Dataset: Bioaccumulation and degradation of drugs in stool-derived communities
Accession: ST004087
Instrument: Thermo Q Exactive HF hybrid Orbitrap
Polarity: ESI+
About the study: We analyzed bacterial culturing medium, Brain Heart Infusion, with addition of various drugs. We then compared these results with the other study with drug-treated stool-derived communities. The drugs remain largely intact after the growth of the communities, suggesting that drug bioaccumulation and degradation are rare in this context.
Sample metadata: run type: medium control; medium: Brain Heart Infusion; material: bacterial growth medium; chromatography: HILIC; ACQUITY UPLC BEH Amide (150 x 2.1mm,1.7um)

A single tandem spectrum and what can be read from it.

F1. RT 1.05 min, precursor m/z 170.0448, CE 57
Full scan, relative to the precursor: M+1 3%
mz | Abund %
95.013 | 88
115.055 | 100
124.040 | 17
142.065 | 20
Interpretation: [M+H]+ of C7H7NO4, probably N-(2-furoyl)glycine, O=C(O)CNC(=O)c1ccco1.
